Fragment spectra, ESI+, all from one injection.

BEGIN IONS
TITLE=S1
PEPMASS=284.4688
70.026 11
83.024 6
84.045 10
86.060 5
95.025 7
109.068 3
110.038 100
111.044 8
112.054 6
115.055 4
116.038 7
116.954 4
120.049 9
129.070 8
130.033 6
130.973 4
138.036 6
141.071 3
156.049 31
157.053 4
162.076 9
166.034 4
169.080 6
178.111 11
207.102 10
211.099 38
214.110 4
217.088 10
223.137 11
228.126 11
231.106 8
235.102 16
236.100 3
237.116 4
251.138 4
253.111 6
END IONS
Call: Low-mass fragments fit 84.045 C4H6NO+, 83.024 C3H3N2O+. RT 4.3 min.

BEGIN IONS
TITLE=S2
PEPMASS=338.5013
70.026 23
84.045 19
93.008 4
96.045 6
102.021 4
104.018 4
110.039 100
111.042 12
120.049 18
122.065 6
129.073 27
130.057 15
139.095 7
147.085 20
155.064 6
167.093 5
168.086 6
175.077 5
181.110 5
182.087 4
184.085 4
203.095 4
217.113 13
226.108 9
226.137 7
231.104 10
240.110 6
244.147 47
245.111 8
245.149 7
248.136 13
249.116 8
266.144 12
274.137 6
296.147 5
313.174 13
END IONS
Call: Low-mass fragments fit 96.045 C5H6NO+, 84.045 C4H6NO+. RT 4.5 min.

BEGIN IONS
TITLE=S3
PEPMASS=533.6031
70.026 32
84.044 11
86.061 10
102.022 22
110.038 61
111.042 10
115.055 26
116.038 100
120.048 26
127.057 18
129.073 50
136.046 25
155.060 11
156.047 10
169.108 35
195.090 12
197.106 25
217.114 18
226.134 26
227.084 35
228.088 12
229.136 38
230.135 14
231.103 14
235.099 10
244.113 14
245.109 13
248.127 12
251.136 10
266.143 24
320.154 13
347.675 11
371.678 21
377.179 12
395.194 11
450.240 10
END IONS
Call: Low-mass fragments fit 169.108 C7H13N4O+, 86.061 C4H8NO+, 84.044 C4H6NO+. RT 4.7 min.

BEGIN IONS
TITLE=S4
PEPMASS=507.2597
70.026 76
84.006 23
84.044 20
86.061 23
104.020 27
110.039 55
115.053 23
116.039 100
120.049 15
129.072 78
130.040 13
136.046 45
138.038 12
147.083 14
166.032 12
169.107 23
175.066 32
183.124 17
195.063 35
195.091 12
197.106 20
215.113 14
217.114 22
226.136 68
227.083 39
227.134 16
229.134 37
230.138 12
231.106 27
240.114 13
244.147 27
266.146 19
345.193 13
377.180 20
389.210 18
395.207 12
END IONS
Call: Low-mass fragments fit 130.040 C7H4N3+, 84.044 C4H6NO+. RT 4.6 min.

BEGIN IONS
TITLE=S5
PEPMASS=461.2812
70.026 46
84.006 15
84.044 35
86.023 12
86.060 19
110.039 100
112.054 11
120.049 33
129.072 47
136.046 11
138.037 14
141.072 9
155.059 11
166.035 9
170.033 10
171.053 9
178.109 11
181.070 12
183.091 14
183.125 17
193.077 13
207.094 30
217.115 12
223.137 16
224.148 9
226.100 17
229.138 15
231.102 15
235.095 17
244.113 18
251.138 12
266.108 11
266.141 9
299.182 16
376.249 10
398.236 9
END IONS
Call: Low-mass fragments fit 86.060 C4H8NO+, 86.023 C3H4NO2+, 84.044 C4H6NO+. RT 4.4 min.

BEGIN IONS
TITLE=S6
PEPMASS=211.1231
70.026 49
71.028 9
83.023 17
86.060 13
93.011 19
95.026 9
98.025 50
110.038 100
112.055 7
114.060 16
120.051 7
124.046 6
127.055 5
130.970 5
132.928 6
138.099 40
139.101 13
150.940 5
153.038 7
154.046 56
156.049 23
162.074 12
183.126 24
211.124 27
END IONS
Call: Low-mass fragments fit 127.055 C10H7+. RT 4.7 min.

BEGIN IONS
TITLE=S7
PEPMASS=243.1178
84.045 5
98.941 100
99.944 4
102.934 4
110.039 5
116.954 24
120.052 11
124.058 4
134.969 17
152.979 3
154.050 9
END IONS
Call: Low-mass fragments fit 84.045 C4H6NO+. RT 5.0 min.

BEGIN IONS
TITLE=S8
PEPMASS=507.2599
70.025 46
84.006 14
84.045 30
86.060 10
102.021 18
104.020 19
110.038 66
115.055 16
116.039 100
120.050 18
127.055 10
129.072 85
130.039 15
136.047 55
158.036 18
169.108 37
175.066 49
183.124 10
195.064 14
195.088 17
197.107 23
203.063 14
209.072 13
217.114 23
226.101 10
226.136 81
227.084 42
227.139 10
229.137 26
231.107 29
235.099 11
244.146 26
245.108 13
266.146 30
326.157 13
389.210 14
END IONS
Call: Low-mass fragments fit 169.108 C7H13N4O+, 115.055 C9H7+, 86.060 C4H8NO+, 84.045 C4H6NO+. RT 4.5 min.

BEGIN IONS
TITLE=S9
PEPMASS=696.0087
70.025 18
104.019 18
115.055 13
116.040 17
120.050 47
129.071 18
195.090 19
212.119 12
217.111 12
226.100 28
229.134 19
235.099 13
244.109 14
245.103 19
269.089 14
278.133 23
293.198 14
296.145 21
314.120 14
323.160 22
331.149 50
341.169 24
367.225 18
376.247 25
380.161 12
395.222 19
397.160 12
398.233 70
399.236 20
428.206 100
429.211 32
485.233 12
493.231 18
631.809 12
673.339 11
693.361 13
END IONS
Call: Low-mass fragments fit 115.055 C9H7+. RT 4.4 min.

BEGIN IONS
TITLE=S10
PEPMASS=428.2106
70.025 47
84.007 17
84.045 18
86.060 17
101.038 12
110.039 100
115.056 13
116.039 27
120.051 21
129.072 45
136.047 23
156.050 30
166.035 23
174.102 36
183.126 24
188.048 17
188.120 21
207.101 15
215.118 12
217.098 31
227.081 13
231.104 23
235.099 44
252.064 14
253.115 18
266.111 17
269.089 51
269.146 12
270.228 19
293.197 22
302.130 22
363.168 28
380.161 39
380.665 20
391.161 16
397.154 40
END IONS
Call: Low-mass fragments fit 174.102 C10H12N3+, 101.038 C8H5+, 86.060 C4H8NO+, 84.045 C4H6NO+. RT 4.4 min.

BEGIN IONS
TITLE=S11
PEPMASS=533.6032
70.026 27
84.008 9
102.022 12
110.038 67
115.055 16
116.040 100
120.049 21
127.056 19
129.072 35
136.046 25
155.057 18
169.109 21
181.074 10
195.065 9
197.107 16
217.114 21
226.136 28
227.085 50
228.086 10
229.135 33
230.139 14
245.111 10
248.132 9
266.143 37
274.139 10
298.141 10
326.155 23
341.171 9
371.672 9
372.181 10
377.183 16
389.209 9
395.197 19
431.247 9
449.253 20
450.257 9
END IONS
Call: Low-mass fragments fit 115.055 C9H7+, 84.008 C3H2NO2+. RT 4.6 min.

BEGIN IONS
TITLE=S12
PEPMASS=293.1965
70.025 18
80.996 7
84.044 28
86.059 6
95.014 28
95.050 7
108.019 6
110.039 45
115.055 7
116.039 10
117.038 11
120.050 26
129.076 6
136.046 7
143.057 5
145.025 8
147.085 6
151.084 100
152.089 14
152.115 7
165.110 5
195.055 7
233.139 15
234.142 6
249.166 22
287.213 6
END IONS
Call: Low-mass fragments fit 108.019 C4H2N3O+, 84.044 C4H6NO+. RT 4.9 min.

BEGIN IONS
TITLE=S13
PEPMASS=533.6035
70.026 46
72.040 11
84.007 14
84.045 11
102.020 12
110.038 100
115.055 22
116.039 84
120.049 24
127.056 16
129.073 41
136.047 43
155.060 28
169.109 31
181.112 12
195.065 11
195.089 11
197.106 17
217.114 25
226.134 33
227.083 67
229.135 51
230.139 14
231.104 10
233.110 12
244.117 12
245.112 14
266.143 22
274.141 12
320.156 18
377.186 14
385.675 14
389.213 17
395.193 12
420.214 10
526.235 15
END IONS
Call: Low-mass fragments fit 115.055 C9H7+, 84.045 C4H6NO+. RT 4.7 min.

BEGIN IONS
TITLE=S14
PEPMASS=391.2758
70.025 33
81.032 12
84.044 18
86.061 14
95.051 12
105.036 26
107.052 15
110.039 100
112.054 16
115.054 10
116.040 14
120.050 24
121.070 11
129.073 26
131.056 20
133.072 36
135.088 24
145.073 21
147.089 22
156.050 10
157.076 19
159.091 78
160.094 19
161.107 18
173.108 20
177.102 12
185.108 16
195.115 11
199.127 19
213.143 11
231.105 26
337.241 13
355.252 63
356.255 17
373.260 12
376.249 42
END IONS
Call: Neutral losses: 2 H2O to 355.252. Low-mass fragments fit 173.108 C11H13N2+, 161.107 C10H13N2+, 157.076 C10H9N2+, 115.054 C9H7+, 86.061 C4H8NO+, 84.044 C4H6NO+. RT 4.4 min.

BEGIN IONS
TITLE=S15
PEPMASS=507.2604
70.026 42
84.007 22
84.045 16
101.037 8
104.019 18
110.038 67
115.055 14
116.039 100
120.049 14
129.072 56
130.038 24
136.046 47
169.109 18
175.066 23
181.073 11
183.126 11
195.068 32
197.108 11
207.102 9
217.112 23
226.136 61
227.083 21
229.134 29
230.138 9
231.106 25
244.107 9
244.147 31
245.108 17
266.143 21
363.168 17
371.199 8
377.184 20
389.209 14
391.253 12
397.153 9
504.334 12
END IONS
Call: Low-mass fragments fit 115.055 C9H7+, 84.045 C4H6NO+. RT 4.7 min.

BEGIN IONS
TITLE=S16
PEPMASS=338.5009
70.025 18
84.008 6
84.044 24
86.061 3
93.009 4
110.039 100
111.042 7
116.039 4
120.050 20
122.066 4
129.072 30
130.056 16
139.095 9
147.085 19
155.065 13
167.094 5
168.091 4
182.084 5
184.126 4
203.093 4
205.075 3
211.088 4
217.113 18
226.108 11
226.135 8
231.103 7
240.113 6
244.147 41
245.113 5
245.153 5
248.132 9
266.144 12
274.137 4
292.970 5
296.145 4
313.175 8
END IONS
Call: Low-mass fragments fit 84.044 C4H6NO+, 84.008 C3H2NO2+. RT 4.5 min.

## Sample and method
Mass spectrometer: impact HD
Material: bacterial culture extract
Medium: BHI
Run type: medium control
Time: 48 h
Project: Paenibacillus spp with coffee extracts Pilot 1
